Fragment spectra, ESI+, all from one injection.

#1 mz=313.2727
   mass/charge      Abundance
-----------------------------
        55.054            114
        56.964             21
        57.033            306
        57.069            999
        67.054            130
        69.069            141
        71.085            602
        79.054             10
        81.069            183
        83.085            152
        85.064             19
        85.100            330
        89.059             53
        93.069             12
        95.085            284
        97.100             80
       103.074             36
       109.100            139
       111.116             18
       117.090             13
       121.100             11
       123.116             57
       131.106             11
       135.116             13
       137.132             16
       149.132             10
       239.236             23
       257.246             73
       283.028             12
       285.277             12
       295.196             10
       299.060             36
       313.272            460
Likely the lipid MG 16:0 (C19H38O4, [M+H-H2O]+). RT = 14 s.
Peak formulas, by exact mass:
55.054 C4H7+
57.033 C3H5O+
57.069 C4H9+
67.054 C5H7+
69.069 C5H9+
71.085 C5H11+
81.069 C6H9+
83.085 C6H11+
85.100 C6H13+
95.085 C7H11+
97.100 C7H13+
109.100 C8H13+
123.116 C9H15+ (C10H22O3 lost)
257.246 C16H33O2+ (C3H4O lost)
313.272 C19H37O3+ (precursor)

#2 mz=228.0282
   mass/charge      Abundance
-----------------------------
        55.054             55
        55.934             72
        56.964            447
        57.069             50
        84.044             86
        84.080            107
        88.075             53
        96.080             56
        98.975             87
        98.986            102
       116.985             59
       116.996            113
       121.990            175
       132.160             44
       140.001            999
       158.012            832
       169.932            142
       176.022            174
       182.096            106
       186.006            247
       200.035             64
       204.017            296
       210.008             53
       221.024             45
Precursor loses C5H7NO3 to 98.986. Small ions: 84.044 C4H6NO+. No formula scored well. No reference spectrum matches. RT = 125 s

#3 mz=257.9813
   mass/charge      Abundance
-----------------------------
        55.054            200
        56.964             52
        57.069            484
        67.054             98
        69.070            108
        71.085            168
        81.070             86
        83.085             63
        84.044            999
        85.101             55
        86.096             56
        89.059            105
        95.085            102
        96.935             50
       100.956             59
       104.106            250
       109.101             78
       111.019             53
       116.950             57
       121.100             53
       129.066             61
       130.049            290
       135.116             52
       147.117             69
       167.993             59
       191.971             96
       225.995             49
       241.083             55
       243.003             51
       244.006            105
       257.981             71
Small ions: 57.069 C4H9+, 55.054 C4H7+. No formula scored well. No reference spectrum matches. RT = 137 s

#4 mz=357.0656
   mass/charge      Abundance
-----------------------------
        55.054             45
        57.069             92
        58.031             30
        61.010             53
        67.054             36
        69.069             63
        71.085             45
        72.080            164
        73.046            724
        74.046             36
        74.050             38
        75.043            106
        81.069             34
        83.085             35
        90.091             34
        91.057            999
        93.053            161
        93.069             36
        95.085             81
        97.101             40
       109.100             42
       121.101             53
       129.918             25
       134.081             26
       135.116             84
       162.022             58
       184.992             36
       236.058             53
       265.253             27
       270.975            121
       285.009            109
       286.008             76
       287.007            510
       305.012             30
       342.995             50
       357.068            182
Small ions: 135.116 C10H15+, 121.101 C9H13+, 95.085 C7H11+, 93.053 C3H9O3+, 75.043 C3H7O2+, 72.080 C4H10N+, 69.069 C5H9+, 57.069 C4H9+. No formula scored well. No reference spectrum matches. RT = 181 s

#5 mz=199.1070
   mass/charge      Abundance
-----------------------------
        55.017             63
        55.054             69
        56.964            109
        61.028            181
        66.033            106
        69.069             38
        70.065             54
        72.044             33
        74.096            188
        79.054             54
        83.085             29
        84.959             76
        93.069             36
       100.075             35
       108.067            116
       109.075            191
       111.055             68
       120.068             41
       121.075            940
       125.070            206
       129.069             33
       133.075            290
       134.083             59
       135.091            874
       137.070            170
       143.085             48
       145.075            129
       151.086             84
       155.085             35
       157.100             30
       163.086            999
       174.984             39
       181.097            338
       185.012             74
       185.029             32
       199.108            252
Ion C9H15N2O3+, likely [M+H]+ of C9H14N2O3; structure open. RT = 314 s.
Peak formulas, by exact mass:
55.017 C3H3O+ (C6H12N2O2 lost)
55.054 C4H7+ (C5H8N2O3 lost)
61.028 C2H5O2+ (C7H10N2O lost)
66.033 C4H4N+ (C5H11NO3 lost)
70.065 C4H8N+ (C5H7NO3 lost)
74.096 C4H12N+ (C5H3NO3 lost)
79.054 C6H7+ (C3H8N2O3 lost)
108.067 C6H8N2+•
109.075 C6H9N2+ (C3H6O3 lost)
111.055 C5H7N2O+ (C4H8O2 lost)
121.075 C7H9N2+ (C2H6O3 lost)
125.070 C6H9N2O+ (C3H6O2 lost)
133.075 C8H9N2+ (CH6O3 lost)
135.091 C8H11N2+ (CH2O2 + H2O lost)
137.070 C7H9N2O+ (C2H6O2 lost)
145.075 C9H9N2+ (3 H2O lost)
151.086 C8H11N2O+ (CH4O2 lost)
163.086 C9H11N2O+ (2 H2O lost)
181.097 C9H13N2O2+ (H2O lost)
199.108 C9H15N2O3+ (precursor)
Candidates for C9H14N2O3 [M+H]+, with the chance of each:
2-Methyl-3-(2',3',4'-trihydroxybutyl)pyrazine, Cc1nccnc1CC(O)C(O)CO 0.27
4-(6-methylpyrazin-2-yl)butane-1,2,3-triol, Cc1cncc(CC(O)C(O)CO)n1 0.12
none of these 0.61

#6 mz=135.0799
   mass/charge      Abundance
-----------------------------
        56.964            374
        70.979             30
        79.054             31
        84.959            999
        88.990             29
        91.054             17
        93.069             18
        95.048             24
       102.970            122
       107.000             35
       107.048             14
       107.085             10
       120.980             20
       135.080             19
The ion is C9H11O+. This scan alone may not settle the call. Much of the strong signal is not assigned to this ion. RT = 316 s

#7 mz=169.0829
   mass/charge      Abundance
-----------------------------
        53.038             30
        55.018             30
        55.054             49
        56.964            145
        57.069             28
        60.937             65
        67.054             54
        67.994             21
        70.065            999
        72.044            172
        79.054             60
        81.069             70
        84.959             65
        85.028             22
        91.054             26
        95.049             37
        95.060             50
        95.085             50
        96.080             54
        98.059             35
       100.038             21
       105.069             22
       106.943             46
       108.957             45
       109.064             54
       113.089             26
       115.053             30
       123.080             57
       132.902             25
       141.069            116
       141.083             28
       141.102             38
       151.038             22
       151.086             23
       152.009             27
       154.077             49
Best ion formula, uncertain: C5H9N6O+. This ion alone may not settle the call. RT = 325 s

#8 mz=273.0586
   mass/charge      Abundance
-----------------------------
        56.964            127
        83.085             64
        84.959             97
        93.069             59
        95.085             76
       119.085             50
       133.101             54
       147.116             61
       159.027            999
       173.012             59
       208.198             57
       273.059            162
Small ions: 93.069 C7H9+, 83.085 C6H11+. No formula scored well. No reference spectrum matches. RT = 337 s

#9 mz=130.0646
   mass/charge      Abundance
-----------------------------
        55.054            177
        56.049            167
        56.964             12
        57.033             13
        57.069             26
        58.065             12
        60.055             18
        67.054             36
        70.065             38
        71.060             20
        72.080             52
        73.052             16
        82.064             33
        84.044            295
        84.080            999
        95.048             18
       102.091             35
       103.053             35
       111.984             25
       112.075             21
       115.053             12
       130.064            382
Best ion formula, uncertain: C9H8N+. Much of the strong signal is not assigned to this ion. RT = 348 s

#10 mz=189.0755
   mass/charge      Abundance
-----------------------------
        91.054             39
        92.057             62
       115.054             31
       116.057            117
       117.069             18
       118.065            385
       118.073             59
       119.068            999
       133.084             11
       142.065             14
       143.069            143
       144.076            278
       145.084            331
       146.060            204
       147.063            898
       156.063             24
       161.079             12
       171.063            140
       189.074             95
Reads as siloxane background ion. RT = 396 s

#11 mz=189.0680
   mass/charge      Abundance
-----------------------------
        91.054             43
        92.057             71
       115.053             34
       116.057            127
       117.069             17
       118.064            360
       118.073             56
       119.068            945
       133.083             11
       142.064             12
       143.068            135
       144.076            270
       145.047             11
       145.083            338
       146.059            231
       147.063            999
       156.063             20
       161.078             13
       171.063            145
No formula scored well. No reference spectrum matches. RT = 397 s

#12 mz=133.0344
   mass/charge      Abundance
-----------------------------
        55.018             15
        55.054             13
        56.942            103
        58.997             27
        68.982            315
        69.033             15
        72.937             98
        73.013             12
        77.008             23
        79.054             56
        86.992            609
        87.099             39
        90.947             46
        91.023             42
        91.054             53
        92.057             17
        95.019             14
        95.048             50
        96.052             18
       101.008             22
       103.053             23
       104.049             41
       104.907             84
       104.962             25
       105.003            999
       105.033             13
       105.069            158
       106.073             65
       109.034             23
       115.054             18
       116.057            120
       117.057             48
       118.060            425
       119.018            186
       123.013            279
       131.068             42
Probably not a sample metabolite as such: magnesium adduct ion, MgC3H9O4+. RT = 400 s

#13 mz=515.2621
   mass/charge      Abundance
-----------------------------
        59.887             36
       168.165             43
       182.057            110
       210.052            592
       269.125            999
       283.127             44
Best ion formula, uncertain: C28H36N4NaO4+. RT = 405 s.
Peak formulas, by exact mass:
210.052 C11H9NNaO2+
269.125 C14H18N2NaO2+

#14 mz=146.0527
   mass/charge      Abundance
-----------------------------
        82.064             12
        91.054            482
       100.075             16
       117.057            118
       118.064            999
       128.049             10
No formula scored well. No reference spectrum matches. RT = 405 s

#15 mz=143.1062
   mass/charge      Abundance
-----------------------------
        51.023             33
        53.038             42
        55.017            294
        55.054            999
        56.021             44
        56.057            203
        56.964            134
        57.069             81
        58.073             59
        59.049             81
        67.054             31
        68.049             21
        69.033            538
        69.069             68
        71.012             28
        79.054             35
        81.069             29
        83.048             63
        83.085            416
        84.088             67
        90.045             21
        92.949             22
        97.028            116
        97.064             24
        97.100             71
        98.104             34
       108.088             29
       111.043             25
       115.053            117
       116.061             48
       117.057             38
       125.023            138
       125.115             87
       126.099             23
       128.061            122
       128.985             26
Ion C8H15O2+, likely [M+H]+ of C8H14O2; structure open. RT = 410 s.
Peak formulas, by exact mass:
53.038 C4H5+ (C4H10O2 lost)
55.017 C3H3O+ (C5H12O lost)
55.054 C4H7+ (C4H8O2 lost)
57.069 C4H9+ (C4H6O2 lost)
59.049 C3H7O+ (C5H8O lost)
69.033 C4H5O+ (C4H10O lost)
69.069 C5H9+ (C3H6O2 lost)
83.048 C5H7O+ (C3H8O lost)
83.085 C6H11+ (C2H4O2 lost)
97.100 C7H13+ (CH2O2 lost)

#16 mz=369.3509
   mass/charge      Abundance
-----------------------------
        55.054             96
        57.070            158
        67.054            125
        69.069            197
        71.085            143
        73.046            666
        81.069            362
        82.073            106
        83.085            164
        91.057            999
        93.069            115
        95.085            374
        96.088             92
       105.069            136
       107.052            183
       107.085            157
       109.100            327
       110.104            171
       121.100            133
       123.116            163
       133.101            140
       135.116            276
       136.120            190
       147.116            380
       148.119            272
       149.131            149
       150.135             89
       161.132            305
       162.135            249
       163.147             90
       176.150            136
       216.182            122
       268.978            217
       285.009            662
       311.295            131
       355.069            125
The ion is C27H45+. This scan alone may not settle the call. Much of the strong signal is not assigned to this ion. RT = 412 s

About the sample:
Organism or sample type: Homo sapiens
MS platform: Orbitrap Fusion Lumos
Sample: group: suite 1 material C; method: C18 HSS T3, positive mode; material: plasma (NIST RM 8231 suite); extract: cold ethanol protein precipitation
Dataset: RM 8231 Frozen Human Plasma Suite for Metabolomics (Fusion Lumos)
